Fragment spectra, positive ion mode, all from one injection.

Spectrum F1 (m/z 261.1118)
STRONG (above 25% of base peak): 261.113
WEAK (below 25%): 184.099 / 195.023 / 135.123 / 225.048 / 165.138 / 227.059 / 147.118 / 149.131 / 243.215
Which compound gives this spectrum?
Ion formula C13H18NaO4+; adduct and structure open. This ion alone may not settle the call. Eluted at 6.0 min.

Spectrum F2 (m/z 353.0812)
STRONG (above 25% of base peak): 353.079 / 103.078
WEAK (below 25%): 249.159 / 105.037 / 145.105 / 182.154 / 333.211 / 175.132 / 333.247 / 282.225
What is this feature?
By mass alone: 103.078 C5H11O2+. Eluted at 5.4 min.

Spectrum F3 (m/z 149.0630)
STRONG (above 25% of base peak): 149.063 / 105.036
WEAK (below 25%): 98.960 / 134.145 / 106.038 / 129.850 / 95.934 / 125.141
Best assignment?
Formula candidates: C6H13O2S+ 0.11. Eluted at 5.9 min.

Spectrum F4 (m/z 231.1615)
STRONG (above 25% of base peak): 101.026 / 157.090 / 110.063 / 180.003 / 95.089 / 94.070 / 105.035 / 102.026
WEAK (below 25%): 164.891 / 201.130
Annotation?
Tentative composition C12H23O4+. Some main peaks are unassigned, so the spectrum may be mixed. Eluted at 5.7 min.

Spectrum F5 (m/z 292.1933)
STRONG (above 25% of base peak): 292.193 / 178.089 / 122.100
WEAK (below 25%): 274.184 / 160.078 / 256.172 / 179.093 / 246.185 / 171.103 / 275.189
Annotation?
Mass differences fit H2O to 274.184, 2 H2O to 256.172. C17H26NO3+; most likely C17H25NO3 as [M+H]+. No structure assigned. Eluted at 5.5 min.

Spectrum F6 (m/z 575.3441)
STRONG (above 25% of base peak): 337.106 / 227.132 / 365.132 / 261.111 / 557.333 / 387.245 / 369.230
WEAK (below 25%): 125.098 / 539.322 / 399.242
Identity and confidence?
Mass differences fit H2O to 557.333, 2 H2O to 539.322. Tentative composition C29H51O11+. Eluted at 5.3 min.

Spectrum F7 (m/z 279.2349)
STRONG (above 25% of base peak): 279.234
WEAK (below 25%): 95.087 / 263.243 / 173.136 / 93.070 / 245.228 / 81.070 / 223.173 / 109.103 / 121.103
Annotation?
Mass differences fit C4H8 to 223.173. Tentative composition C18H31O2+. Eluted at 6.0 min.

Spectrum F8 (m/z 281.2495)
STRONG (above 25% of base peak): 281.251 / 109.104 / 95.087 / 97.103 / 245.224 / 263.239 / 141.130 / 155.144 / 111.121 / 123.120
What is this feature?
Mass differences fit H2O to 263.239. Ion formula C18H33O2+; adduct and structure open. Eluted at 5.6 min.

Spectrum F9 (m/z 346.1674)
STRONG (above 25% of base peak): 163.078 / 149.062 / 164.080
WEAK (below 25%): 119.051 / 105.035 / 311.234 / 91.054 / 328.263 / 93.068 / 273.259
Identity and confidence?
Tentative composition C19H24NO5+. Eluted at 5.8 min.

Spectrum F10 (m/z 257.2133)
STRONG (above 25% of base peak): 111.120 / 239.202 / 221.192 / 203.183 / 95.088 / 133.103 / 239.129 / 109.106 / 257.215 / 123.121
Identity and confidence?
Mass differences fit H2O to 239.202, 2 H2O to 221.192, 3 H2O to 203.183. Tentative composition C15H29O3+. Some main peaks are unassigned, so the spectrum may be mixed. Eluted at 5.6 min.

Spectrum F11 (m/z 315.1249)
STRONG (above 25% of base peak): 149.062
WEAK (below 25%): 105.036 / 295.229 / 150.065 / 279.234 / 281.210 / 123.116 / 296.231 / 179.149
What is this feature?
Likely Diethylene glycol dibenzoate, O=C(OCCOCCOC(=O)c1ccccc1)c1ccccc1 (C18H18O5, [M+H]+). This scan alone may not settle the call. Eluted at 5.3 min.
Ranked candidates for C18H18O5 [M+H]+: Diethylene glycol dibenzoate, O=C(OCCOCCOC(=O)c1ccccc1)c1ccccc1, p=0.83; other, p=0.17

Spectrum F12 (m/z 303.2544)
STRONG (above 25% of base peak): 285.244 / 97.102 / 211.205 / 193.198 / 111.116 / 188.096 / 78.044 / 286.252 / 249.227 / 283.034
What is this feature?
Mass differences fit H2O to 285.244. A weak lead: MG 14:0, C17H34O4, [M+H]+. Some main peaks are unassigned, so the spectrum may be mixed. Eluted at 5.3 min.

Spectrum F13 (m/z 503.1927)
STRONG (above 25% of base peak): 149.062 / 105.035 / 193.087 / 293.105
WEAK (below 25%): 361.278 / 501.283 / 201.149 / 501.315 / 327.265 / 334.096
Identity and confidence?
Ion formula C26H31O10+; adduct and structure open. This scan alone may not settle the call. Some main peaks are unassigned, so the spectrum may be mixed. Eluted at 5.6 min.

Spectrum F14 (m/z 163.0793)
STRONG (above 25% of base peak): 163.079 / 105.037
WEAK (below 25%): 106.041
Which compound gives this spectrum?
Formula candidates: C7H15O2S+ 0.17. Eluted at 5.9 min.

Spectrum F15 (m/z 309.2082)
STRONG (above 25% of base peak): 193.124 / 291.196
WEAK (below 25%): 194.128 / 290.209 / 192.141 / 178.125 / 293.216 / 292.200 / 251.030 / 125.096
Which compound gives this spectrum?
Mass differences fit H2O to 291.196. A weak lead: FA 18:4;O2, C18H28O4, [M+H]+. This scan alone may not settle the call. Eluted at 5.8 min.

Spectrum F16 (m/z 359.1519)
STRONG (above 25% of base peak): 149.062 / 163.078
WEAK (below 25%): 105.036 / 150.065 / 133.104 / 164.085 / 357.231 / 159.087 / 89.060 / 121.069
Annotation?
Tentatively Triethylene glycol dibenzoate, O=C(OCCOCCOCCOC(=O)c1ccccc1)c1ccccc1 or a related isomer (C20H22O6, [M+H]+). Eluted at 5.5 min.
Ranked candidates for C20H22O6 [M+H]+: Triethylene glycol dibenzoate, O=C(OCCOCCOCCOC(=O)c1ccccc1)c1ccccc1, p=0.43; O=Cc1ccc(OCCOCCOCCOc2ccc(C=O)cc2)cc1, p=0.04; other, p=0.53

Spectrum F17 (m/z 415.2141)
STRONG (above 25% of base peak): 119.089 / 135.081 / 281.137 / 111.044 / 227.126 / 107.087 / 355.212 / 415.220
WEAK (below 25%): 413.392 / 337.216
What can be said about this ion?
Tentative composition C24H31O6+. Eluted at 5.3 min.

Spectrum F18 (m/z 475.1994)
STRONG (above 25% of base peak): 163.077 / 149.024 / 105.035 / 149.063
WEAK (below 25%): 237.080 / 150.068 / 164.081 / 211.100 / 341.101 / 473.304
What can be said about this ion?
C25H31O9+; most likely C25H30O9 as [M+H]+. No structure assigned. This scan alone may not settle the call. Eluted at 5.2 min.

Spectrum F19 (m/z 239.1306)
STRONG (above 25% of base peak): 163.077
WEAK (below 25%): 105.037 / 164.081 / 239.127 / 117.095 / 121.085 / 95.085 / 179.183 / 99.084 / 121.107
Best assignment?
Tentative composition C13H19O4+. Eluted at 5.9 min.
Ranked candidates for C13H18O4 [M+H]+: 1-(2-hydroxypropoxy)propan-2-yl benzoate, CC(O)COCC(C)OC(=O)c1ccccc1, p=0.29; 1-(1-hydroxypropan-2-yloxy)propan-2-yl benzoate, CC(CO)OCC(C)OC(=O)c1ccccc1, p=0.04; other, p=0.67

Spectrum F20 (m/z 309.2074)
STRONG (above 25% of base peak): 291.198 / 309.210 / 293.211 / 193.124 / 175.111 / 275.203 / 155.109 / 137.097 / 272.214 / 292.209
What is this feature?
Mass differences fit H2O to 291.198. Tentative composition C18H29O4+. Eluted at 5.4 min.

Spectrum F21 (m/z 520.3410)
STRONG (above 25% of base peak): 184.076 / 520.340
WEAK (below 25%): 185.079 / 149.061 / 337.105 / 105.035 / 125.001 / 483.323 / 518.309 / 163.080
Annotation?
Tentative composition C26H51NO7P+. Class: Glycerophospholipids. Eluted at 5.8 min.

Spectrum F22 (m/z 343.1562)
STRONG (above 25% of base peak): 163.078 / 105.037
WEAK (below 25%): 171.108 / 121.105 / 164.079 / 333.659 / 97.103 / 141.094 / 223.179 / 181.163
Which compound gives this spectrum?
Tentatively Di(propylene glycol) dibenzoate, CC(COCC(C)OC(=O)c1ccccc1)OC(=O)c1ccccc1 or a related isomer (C20H22O5, [M+H]+). Some main peaks are unassigned, so the spectrum may be mixed. Eluted at 5.7 min.

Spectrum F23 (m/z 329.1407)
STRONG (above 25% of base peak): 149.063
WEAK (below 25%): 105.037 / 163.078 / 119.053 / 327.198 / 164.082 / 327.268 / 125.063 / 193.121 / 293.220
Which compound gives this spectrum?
Tentative composition C19H21O5+. Eluted at 5.8 min.

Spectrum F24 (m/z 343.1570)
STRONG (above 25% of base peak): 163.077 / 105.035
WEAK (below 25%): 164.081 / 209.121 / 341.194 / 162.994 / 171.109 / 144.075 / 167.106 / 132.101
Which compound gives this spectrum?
[M+H]+ of C20H22O5; probably Di(propylene glycol) dibenzoate, CC(COCC(C)OC(=O)c1ccccc1)OC(=O)c1ccccc1 or a near isomer. Class: Benzene and substituted derivatives. Eluted at 5.2 min.
Ranked candidates for C20H22O5 [M+H]+: Di(propylene glycol) dibenzoate, CC(COCC(C)OC(=O)c1ccccc1)OC(=O)c1ccccc1, p=0.43; 2-(2-benzoyloxypropoxy)propyl benzoate, CC(COC(=O)c1ccccc1)OCC(C)OC(=O)c1ccccc1, p=0.13; 3-(3-benzoyloxypropoxy)propyl benzoate, O=C(OCCCOCCCOC(=O)c1ccccc1)c1ccccc1, p=0.10; other, p=0.34

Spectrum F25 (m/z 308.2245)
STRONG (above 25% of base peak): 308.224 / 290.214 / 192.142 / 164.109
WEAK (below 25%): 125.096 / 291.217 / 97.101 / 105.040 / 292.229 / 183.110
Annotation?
Mass differences fit H2O to 290.214. Tentative composition C18H30NO3+. Eluted at 5.7 min.

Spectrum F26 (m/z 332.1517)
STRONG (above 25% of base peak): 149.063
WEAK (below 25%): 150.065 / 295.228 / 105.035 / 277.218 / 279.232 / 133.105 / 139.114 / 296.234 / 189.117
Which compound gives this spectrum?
Tentative composition C18H22NO5+. This scan alone may not settle the call. Some main peaks are unassigned, so the spectrum may be mixed. Eluted at 5.3 min.

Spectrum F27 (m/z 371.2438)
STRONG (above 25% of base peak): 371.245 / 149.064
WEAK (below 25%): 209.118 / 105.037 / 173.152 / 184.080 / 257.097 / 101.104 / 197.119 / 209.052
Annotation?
Tentative composition C20H35O6+. This ion alone may not settle the call. Some main peaks are unassigned, so the spectrum may be mixed. Eluted at 5.6 min.

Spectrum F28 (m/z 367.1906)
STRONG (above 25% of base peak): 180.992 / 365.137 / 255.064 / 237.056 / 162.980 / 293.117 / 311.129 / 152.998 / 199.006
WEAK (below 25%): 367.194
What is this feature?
Mass differences fit C4H8 to 311.129. Tentative composition C16H32O7P+. Eluted at 5.2 min.
Ranked candidates for C16H31O7P [M+H]+: diethyl 2-dibutoxyphosphorylbutanedioate, CCCCOP(=O)(OCCCC)C(CC(=O)OCC)C(=O)OCC, p=0.14; CCCCOC(=O)CC(C(=O)O)P(=O)(OCCCC)OCCCC (in silico), p=0.08; CCCCOC(=O)C(CC(=O)OCC)P(=O)(OCC)OCCCC (in silico), p=0.03; other, p=0.75

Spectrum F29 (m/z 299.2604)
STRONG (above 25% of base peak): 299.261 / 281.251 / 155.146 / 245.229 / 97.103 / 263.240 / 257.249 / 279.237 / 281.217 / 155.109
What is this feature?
Mass differences fit H2O to 281.251, 2 H2O to 263.240, C2H2O to 257.249, 3 H2O to 245.229. Ion formula C18H35O3+; adduct and structure open. Eluted at 5.6 min.

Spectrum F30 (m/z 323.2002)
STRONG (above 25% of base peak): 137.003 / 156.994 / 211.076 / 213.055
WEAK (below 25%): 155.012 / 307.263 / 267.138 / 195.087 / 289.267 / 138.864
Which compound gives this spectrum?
Mass differences fit C4H8 to 267.138. Tentative composition C15H32O5P+. This scan alone may not settle the call. Some main peaks are unassigned, so the spectrum may be mixed. Eluted at 5.9 min.

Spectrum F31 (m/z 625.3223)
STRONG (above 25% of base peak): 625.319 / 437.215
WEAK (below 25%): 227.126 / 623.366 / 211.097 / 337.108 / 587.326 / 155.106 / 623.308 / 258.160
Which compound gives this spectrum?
Tentative composition C30H50NaO12+. Eluted at 5.3 min.

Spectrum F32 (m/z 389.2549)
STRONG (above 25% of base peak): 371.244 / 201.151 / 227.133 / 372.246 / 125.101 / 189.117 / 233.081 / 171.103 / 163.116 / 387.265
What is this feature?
Mass differences fit H2O to 371.244. Ion formula C20H37O7+; adduct and structure open. This scan alone may not settle the call. Some main peaks are unassigned, so the spectrum may be mixed. Eluted at 5.6 min.

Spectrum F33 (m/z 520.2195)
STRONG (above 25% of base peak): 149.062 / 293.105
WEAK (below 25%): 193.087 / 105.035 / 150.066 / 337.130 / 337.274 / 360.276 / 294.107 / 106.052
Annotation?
C26H34NO10+; most likely C26H30O10 as [M+NH4]+. No structure assigned. This scan alone may not settle the call. Eluted at 5.6 min.
Ranked candidates for C26H30O10 [M+NH4]+: O=C(CCC(=O)OCCOCCOC(=O)c1ccccc1)OCCOCCOC(=O)c1ccccc1 (in silico), p=0.21; other, p=0.79

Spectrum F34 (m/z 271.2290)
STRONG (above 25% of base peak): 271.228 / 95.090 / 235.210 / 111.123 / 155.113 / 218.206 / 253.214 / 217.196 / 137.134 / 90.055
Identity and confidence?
Mass differences fit 2 H2O to 235.210, 3 H2O to 217.196. Tentative composition C16H31O3+. Some main peaks are unassigned, so the spectrum may be mixed. Eluted at 5.8 min.

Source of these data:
Organism: Homo sapiens
Acquired on: maXis
Study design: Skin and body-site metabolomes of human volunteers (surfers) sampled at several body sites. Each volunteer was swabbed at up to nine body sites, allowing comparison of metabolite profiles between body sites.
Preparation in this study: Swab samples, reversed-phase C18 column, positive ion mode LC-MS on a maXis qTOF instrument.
Material: swab, mouth
Method: C18 column, positive mode, maXis
Data set: Surferbiome Morocco
